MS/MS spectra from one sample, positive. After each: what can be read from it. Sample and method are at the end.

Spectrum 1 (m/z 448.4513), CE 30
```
55.0549 | 7 <C4H7+>
57.0706 | 8 <C4H9+>
67.0548 | 4 <C5H7+>
69.0705 | 9 <C5H9+>
71.0862 | 6 <C5H11+>
81.0704 | 7 <C6H9+>
83.0860 | 9 <C6H11+>
85.1016 | 4 <C6H13+>
95.0860 | 8 <C7H11+>
97.1016 | 9 <C7H13+>
109.1015 | 5 <C8H13+>
111.1172 | 3 <C8H15+>
128.1435 | 3 <C8H18N+>
210.2215 | 59 <C14H28N+>
239.2371 | 3 <C16H31O+>
256.2633 | 4
266.2845 | 4 <C18H36N+>
448.4509 | 100 <C30H58NO+ (precursor)>
```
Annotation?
Best ion formula, uncertain: C30H58NO+. (p = 0.61).

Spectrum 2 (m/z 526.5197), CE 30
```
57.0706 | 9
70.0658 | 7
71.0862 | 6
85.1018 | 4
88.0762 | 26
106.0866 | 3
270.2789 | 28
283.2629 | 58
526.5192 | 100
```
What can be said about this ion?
Ion formula C33H68NO3+; adduct and structure open.

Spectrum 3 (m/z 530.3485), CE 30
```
85.0654 | 10 <C5H9O+>
91.0548 | 9 <C7H7+>
111.0807 | 6 <C7H11O+>
127.0754 | 5 <C7H11O2+>
133.1013 | 100 <C10H13+>
147.0802 | 4 <C10H11O+>
149.0961 | 22 <C10H13O+>
153.0910 | 7 <C9H13O2+>
171.1016 | 15 <C9H15O3+>
189.1121 | 24 <C9H17O4+>
337.2007 | 10
485.2896 | 19
530.3480 | 7 <C31H48NO6+ (precursor)>
```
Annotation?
C31H48NO6+; most likely C31H44O6 as [M+NH4]+. No structure assigned. Likely class: Benzene and substituted derivatives. (p = 0.90).

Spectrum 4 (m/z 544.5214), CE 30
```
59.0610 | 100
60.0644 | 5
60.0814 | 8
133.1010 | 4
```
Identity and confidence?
By mass alone: 60.0814 C3H10N+, 59.0610 C2H7N2+. No formula scored well. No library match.

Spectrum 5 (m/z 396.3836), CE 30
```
57.0705 | 8 <C4H9+>
67.0548 | 8 <C5H7+>
71.0861 | 6 <C5H11+>
81.0704 | 18 <C6H9+>
158.1538 | 100 <C9H20NO+>
396.3831 | 99 <C25H50NO2+ (precursor)>
```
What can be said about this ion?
Tentatively N-octyl-5-oxoheptadecanamide, CCCCCCCCCCCCC(=O)CCCC(=O)NCCCCCCCC or a related isomer (C25H49NO2, [M+H]+). (p = 0.51).

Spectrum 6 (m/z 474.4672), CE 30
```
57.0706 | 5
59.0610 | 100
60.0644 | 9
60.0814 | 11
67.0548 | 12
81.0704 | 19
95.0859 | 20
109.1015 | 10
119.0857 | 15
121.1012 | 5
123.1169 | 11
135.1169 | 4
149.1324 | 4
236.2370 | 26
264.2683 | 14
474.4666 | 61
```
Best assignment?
Best ion formula, uncertain: C32H60NO+.

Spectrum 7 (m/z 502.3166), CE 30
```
55.0549 | 8 <C4H7+>
57.0341 | 7 <C3H5O+>
57.0705 | 9 <C4H9+>
67.0549 | 32 <C5H7+>
69.0705 | 15 <C5H9+>
79.0548 | 21 <C6H7+>
81.0704 | 25 <C6H9+>
83.0860 | 8 <C6H11+>
85.0652 | 11 <C5H9O+>
91.0547 | 27 <C7H7+>
93.0704 | 20 <C7H9+>
95.0859 | 27 <C7H11+>
105.0699 | 11 <C8H9+>
107.0858 | 7 <C8H11+>
109.1014 | 15 <C8H13+>
111.0807 | 6 <C7H11O+>
119.0856 | 15 <C9H11+>
121.1011 | 8 <C9H13+>
129.0545 | 8 <C6H9O3+>
131.0855 | 7 <C10H11+>
133.1012 | 89 <C10H13+>
135.1165 | 7 <C10H15+>
149.0961 | 14 <C10H13O+>
171.1010 | 9
189.1121 | 16 <C9H17O4+>
203.1792 | 6 <C15H23+>
264.2682 | 30
361.2734 | 100
```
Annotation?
Ion formula C29H44NO6+; adduct and structure open. (p = 0.99).

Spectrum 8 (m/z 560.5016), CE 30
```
55.0549 | 1 <C4H7+>
67.0548 | 1 <C5H7+>
69.0705 | 1 <C5H9+>
71.0860 | 1 <C5H11+>
72.0160 | 1
78.0541 | 1
81.0704 | 2 <C6H9+>
83.0860 | 1 <C6H11+>
95.0860 | 3 <C7H11+>
109.1014 | 2 <C8H13+>
123.1168 | 1 <C9H15+>
133.1018 | 1 <C10H13+>
140.1074 | 1 <C8H14NO+>
140.1226 | 1
228.8267 | 1
245.2265 | 1 <C18H29+>
252.0031 | 1
263.2370 | 1 <C18H31O+>
266.2846 | 2 <C18H36N+>
280.2630 | 3 <C16H35NNaO+>
284.2950 | 2 <C18H38NO+>
318.2400 | 4
444.3803 | 1
450.3528 | 1
504.5132 | 3 <C32H67NNaO+ (loss of C2O2)>
522.5245 | 1
542.4888 | 1
560.5015 | 100 <C34H67NNaO3+ (precursor)>
```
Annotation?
Ion formula C34H67NNaO3+; adduct and structure open. Likely class: Sphingolipids. This ion alone may not settle the call. (p = 0.98).

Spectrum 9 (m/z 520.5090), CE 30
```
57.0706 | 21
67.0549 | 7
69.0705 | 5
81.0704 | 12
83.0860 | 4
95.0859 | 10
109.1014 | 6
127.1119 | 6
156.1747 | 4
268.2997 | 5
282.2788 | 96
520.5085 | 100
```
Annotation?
Ion formula C34H66NO2+; adduct and structure open.

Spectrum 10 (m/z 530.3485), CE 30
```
57.0705 | 6 <C4H9+>
59.0611 | 4
67.0548 | 6 <C5H7+>
69.0705 | 6 <C5H9+>
81.0704 | 9 <C6H9+>
85.0653 | 12 <C5H9O+>
91.0547 | 10 <C7H7+>
95.0859 | 8 <C7H11+>
111.0806 | 4 <C7H11O+>
127.0753 | 5 <C7H11O2+>
133.1011 | 100 <C10H13+>
149.0959 | 22 <C10H13O+>
153.0908 | 6 <C9H13O2+>
171.1014 | 19 <C9H15O3+>
189.1120 | 21 <C9H17O4+>
292.2993 | 7
337.2000 | 9
389.3044 | 15
485.2891 | 21
530.3481 | 8 <C31H48NO6+ (precursor)>
```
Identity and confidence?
C31H48NO6+; most likely C31H44O6 as [M+NH4]+. No structure assigned. Likely class: Benzene and substituted derivatives. (p = 0.88).

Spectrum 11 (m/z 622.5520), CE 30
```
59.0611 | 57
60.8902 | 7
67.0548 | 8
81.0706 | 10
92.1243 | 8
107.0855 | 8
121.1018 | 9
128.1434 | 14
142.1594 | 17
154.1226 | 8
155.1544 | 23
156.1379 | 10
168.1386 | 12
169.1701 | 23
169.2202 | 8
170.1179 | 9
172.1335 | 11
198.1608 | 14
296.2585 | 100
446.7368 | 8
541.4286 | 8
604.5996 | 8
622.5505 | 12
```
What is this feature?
By mass alone: 172.1335 C9H18NO2+, 170.1179 C9H16NO2+, 169.1701 C10H21N2+, 168.1386 C10H18NO+, 155.1544 C9H19N2+, 142.1594 C9H20N+, 128.1434 C8H18N+, 121.1018 C9H13+, 107.0855 C8H11+, 81.0706 C6H9+, 67.0548 C5H7+, 59.0611 C2H7N2+. No formula scored well. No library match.

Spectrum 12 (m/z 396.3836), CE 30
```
57.0706 | 8 <C4H9+>
67.0549 | 8 <C5H7+>
71.0862 | 5 <C5H11+>
81.0704 | 17 <C6H9+>
158.1539 | 100 <C9H20NO+>
396.3833 | 96 <C25H50NO2+ (precursor)>
```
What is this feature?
Tentatively N-octyl-5-oxoheptadecanamide, CCCCCCCCCCCCC(=O)CCCC(=O)NCCCCCCCC or a related isomer (C25H49NO2, [M+H]+). (p = 0.51).

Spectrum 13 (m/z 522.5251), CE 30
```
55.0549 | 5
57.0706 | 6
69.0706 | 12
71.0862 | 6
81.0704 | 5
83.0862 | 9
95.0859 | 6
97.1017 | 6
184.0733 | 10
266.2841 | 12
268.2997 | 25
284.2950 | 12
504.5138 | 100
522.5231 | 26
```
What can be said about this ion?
C34H68NO2+; most likely C34H67NO2 as [M+H]+. No structure assigned.

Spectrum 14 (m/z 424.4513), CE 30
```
57.0705 | 4 <C4H9+>
69.0704 | 1 <C5H9+>
71.0860 | 2 <C5H11+>
74.0606 | 1 <C3H8NO+>
85.1016 | 1 <C6H13+>
88.0762 | 3 <C4H10NO+>
102.0918 | 2 <C5H12NO+>
106.1103 | 1
186.1851 | 1 <C11H24NO+>
186.2215 | 1 <C12H28N+>
256.2633 | 11
424.4507 | 100 <C28H58NO+ (precursor)>
```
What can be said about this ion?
Ion formula C28H58NO+; adduct and structure open. Likely class: Fatty Acyls. (p = 1.00).

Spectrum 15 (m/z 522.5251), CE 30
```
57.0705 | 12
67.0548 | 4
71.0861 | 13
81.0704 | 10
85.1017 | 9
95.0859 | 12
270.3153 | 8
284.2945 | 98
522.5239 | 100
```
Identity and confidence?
Ion formula C34H68NO2+; adduct and structure open.

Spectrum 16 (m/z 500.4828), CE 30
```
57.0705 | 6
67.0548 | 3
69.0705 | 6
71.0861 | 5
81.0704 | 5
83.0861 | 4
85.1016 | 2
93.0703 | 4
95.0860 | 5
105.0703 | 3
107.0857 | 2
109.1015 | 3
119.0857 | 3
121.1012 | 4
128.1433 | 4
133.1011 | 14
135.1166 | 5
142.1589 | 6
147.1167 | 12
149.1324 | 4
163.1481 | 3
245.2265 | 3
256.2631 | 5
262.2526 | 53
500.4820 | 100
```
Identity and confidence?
Ion formula C34H62NO+; adduct and structure open.

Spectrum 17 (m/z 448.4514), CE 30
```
55.0549 | 7 <C4H7+>
57.0706 | 8 <C4H9+>
67.0549 | 10 <C5H7+>
69.0705 | 14 <C5H9+>
71.0861 | 5 <C5H11+>
81.0704 | 13 <C6H9+>
83.0861 | 13 <C6H11+>
85.1017 | 4 <C6H13+>
95.0860 | 19 <C7H11+>
97.1016 | 8 <C7H13+>
109.1015 | 13 <C8H13+>
111.1173 | 3 <C8H15+>
123.1169 | 4 <C9H15+>
183.1745 | 5 <C12H23O+>
200.2008 | 8 <C12H26NO+>
210.2216 | 4 <C14H28N+>
266.2840 | 62
448.4507 | 100 <C30H58NO+ (precursor)>
```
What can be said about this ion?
Best ion formula, uncertain: C30H58NO+. (p = 0.61).

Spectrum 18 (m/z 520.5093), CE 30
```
55.0550 | 5 <C4H7+>
57.0706 | 8 <C4H9+>
67.0549 | 8 <C5H7+>
69.0706 | 14 <C5H9+>
71.0862 | 9 <C5H11+>
81.0705 | 15 <C6H9+>
83.0861 | 9 <C6H11+>
93.0704 | 3 <C7H9+>
95.0860 | 16 <C7H11+>
97.1016 | 7 <C7H13+>
99.0808 | 3 <C6H11O+>
109.1015 | 9 <C8H13+>
121.1015 | 3 <C9H13+>
123.1172 | 3 <C9H15+>
137.1326 | 3 <C10H17+>
156.1384 | 4 <C9H18NO+>
184.2060 | 4 <C12H26N+>
264.2686 | 10 <C18H34N+>
268.2999 | 26 <C18H38N+>
282.2791 | 63
422.4355 | 8
502.4983 | 9
520.5089 | 100 <C34H66NO2+ (precursor)>
```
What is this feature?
Ion formula C34H66NO2+; adduct and structure open. (p = 0.99).

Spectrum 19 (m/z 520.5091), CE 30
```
55.0550 | 5 <C4H7+>
57.0706 | 9 <C4H9+>
59.0610 | 2
67.0549 | 6 <C5H7+>
69.0705 | 12 <C5H9+>
71.0498 | 9 <C4H7O+>
71.0861 | 5 <C5H11+>
81.0705 | 12 <C6H9+>
83.0861 | 10 <C6H11+>
85.1017 | 3 <C6H13+>
95.0860 | 14 <C7H11+>
97.1017 | 7 <C7H13+>
109.1015 | 8 <C8H13+>
111.1172 | 2 <C8H15+>
121.1014 | 2 <C9H13+>
123.1169 | 4 <C9H15+>
133.1014 | 2 <C10H13+>
135.1170 | 2 <C10H15+>
137.1327 | 2 <C10H17+>
217.1950 | 3 <C16H25+>
225.2212 | 47 <C15H29O+>
235.2056 | 3 <C16H27O+>
253.2160 | 11
264.2688 | 7 <C18H34N+>
268.2997 | 29
282.2790 | 16
502.4982 | 6
520.5088 | 100 <C34H66NO2+ (precursor)>
```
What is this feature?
Best ion formula, uncertain: C34H66NO2+. (p = 0.62).
